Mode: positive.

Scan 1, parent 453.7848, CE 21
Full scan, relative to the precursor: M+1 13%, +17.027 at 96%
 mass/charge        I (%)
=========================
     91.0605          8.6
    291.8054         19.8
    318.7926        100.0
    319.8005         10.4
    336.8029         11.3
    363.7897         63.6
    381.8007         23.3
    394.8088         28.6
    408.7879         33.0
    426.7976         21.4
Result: Reads as inorganic or metal-containing ion. RT = 180 s

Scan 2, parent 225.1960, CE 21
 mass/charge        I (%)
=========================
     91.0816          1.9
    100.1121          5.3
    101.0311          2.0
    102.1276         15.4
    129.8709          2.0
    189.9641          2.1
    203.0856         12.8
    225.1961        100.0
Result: Best ion formula, uncertain: C13H25N2O+. The spectrum may be mixed. RT = 180 s

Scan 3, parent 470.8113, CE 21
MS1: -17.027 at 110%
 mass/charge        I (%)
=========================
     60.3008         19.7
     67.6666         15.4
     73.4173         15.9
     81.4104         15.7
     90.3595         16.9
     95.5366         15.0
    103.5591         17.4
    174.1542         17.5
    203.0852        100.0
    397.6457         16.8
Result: Reads as inorganic or metal-containing ion. This scan alone may not settle the call. RT = 181 s

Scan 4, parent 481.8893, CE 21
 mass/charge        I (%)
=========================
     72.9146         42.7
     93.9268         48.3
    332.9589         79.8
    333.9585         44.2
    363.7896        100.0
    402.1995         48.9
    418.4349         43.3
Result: Reads as inorganic or metal-containing ion. The spectrum may be mixed. RT = 181 s

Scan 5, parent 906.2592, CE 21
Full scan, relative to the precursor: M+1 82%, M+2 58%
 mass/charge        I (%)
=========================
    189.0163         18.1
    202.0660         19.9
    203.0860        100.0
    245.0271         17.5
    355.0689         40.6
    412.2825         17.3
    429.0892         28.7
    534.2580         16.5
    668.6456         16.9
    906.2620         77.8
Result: Reads as siloxane background ion. This scan alone may not settle the call. RT = 182 s

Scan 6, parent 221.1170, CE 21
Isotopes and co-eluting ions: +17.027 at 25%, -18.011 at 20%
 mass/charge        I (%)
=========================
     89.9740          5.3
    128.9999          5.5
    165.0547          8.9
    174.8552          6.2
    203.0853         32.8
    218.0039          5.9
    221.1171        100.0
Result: Ion formula C13H17O3+; adduct and structure open. This scan alone may not settle the call. RT = 183 s

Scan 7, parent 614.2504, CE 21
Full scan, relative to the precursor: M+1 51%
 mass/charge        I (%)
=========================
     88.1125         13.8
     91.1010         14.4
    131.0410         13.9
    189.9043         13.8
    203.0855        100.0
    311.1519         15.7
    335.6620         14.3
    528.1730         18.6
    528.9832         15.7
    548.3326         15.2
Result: Candidate ion formulas, none certain: C21H44NO19+ (score 0.16, explains 39%). RT = 183 s

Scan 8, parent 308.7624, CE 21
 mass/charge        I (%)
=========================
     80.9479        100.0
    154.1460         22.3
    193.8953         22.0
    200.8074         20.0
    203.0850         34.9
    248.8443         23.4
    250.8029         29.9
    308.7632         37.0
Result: Reads as inorganic or metal-containing ion. The spectrum may be mixed. RT = 185 s

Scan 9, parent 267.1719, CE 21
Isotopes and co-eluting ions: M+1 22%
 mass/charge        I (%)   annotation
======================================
     61.0203         12.5
     62.9345         15.1
     98.9840        100.0     H4O4P+
    155.0464         39.9  C4H12O4P+
    178.0036         16.4
    211.1093         23.0 C8H20O4P+ from *OP(=O)(OCCCC)OCCCC
    249.2764         12.2
    267.1737         33.7 C12H28O4P+ precursor
Result: [M+H]+ of C12H27O4P, probably Tributyl phosphate, CCCCOP(=O)(OCCCC)OCCCC. RT = 187 s.
Chance of each structure for C12H27O4P [M+H]+: Tributyl phosphate, CCCCOP(=O)(OCCCC)OCCCC: 0.76; Triisobutyl phosphate, CC(C)COP(=O)(OCC(C)C)OCC(C)C: 0.06; none of these: 0.18

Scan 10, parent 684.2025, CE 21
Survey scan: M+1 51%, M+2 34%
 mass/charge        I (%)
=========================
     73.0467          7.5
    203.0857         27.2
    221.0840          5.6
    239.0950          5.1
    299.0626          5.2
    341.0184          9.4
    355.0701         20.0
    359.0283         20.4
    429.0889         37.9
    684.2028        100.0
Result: Reads as siloxane background ion. RT = 189 s

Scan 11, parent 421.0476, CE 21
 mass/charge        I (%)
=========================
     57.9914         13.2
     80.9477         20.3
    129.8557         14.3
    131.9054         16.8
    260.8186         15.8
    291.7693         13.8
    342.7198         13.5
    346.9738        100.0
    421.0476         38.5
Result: Reads as inorganic or metal-containing ion. RT = 190 s

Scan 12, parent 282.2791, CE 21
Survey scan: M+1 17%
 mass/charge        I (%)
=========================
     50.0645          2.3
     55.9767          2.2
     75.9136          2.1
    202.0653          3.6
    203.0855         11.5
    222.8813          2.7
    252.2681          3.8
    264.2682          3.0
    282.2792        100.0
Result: Best ion formula, uncertain: C18H36NO+. RT = 191 s

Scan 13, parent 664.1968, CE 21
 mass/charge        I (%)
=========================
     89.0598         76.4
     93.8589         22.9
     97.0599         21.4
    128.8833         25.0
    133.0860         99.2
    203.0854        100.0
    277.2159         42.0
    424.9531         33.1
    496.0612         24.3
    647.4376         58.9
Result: Candidate ion formulas, none certain: C36H35NNaO8S+ (score 0.14, explains 55%). The spectrum may be mixed. RT = 192 s

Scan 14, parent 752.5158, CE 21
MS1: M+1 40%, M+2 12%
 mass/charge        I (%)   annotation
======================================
     89.0599         13.5    C4H9O2+
    133.0860         15.0   C6H13O3+
    170.9412          7.2
    202.0776         49.1   C16H10+•
    203.0844         11.0
    206.0084          7.1
    351.2849          8.1
    423.2659          7.6
    735.4849         10.4
    752.5150        100.0 C38H74NO13+ precursor
Result: Best ion formula, uncertain: C38H74NO13+. This scan alone may not settle the call. RT = 193 s

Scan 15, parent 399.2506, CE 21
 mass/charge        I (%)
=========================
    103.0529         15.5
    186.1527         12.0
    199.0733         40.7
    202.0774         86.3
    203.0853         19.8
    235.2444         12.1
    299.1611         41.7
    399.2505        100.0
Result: [M+H]+ of C18H39O7P, probably Tri(butoxyethyl)phosphate, CCCCOCCOP(=O)(OCCOCCCC)OCCOCCCC. RT = 193 s

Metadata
Sample origin: Homo sapiens; human cytomegalovirus
MS platform: Thermo Orbitrap Exploris 240
Preparation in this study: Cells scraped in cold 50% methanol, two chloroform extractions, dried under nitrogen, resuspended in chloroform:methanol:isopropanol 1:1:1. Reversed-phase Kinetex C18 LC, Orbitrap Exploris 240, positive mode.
Sample: time: 72 hours post infection; dose: 100 ug/mL; treatment: HCMV infection with phosphonoacetic acid; method: positive mode, reversed phase C18; material: cultured primary fibroblast cells; strain: primary human foreskin fibroblasts (HFF)
Study: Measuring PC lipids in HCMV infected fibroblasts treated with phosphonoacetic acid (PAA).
